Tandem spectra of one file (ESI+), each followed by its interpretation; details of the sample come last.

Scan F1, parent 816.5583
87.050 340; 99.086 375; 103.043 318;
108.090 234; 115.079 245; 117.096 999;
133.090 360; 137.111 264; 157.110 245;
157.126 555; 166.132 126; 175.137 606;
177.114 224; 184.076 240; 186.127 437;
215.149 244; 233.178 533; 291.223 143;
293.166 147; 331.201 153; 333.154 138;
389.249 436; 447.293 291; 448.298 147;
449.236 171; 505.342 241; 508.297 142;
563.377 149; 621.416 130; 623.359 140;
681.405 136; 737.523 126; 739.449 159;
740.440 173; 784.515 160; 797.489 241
Ion formula probably C47H79NO8P+. This scan alone may not settle the call. RT = 8.7 min

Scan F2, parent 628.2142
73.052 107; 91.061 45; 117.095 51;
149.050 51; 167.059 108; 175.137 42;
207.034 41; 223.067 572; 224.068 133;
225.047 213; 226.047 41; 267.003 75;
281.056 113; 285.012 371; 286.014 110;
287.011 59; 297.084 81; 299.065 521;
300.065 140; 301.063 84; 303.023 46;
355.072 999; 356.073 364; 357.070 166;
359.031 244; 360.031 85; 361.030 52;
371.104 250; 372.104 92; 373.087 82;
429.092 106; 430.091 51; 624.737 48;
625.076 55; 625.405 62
Likely siloxane background ion. RT = 9.1 min

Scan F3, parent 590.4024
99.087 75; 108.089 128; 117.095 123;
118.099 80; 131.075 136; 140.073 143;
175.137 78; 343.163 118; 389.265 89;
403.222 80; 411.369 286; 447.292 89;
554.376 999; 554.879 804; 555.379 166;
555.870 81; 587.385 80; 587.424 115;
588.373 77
Not annotated. RT = 8.1 min

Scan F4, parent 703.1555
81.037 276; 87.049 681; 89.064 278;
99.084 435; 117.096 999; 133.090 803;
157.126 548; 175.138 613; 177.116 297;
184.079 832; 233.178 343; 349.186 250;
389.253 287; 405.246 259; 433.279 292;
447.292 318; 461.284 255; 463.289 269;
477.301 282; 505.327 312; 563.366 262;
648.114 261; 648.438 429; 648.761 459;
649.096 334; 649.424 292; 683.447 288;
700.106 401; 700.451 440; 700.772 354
Likely siloxane background ion. This scan alone may not settle the call. RT = 9.5 min

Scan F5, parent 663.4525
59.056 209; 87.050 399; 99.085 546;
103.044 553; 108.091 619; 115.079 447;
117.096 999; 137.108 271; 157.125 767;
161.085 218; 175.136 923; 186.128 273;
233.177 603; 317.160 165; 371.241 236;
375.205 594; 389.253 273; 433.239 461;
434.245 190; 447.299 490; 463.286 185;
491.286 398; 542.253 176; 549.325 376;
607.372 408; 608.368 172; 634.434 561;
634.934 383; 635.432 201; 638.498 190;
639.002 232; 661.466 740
No annotation. RT = 8.2 min

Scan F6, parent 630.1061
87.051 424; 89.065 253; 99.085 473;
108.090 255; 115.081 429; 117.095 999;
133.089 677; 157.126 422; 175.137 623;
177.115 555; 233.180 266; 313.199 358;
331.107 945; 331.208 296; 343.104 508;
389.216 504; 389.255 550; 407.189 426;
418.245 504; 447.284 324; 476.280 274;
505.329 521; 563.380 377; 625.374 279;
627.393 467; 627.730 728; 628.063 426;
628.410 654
Likely siloxane background ion. This scan alone may not settle the call. RT = 9.0 min

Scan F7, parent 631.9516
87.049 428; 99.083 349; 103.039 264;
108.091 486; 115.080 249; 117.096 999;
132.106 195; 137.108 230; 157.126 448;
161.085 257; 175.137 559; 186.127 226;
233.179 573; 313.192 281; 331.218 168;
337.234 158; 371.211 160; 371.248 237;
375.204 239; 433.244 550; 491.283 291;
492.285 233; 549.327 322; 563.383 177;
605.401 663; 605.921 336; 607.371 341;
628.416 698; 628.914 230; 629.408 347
No confident match or formula. RT = 8.1 min

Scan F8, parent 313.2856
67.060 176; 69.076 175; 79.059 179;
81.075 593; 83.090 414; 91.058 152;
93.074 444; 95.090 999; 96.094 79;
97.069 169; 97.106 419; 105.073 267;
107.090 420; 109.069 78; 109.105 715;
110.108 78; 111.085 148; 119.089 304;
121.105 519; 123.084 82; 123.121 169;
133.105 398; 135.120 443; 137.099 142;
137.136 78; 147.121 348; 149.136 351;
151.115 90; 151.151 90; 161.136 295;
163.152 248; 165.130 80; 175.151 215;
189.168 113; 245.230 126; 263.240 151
Ion formula probably C18H37N2O2+. This scan alone may not settle the call. Some main peaks are unassigned, so the spectrum may be mixed. RT = 7.7 min

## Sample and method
Organism or sample type: Mus musculus
Mass spectrometer: impact
Preparation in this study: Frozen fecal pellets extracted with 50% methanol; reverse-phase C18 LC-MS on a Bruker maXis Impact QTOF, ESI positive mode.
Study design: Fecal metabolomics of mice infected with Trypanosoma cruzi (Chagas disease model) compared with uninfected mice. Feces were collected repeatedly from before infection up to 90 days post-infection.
Material: feces
Health: healthy
Latitude and longitude as deposited: 32.84 N, 117.26 W
Time: day 24 post-infection
Extract: 50% methanol
Infection phase: post
Method: LC-MS C18 positive ESI, maXis Impact
Treatment: uninfected control
Repository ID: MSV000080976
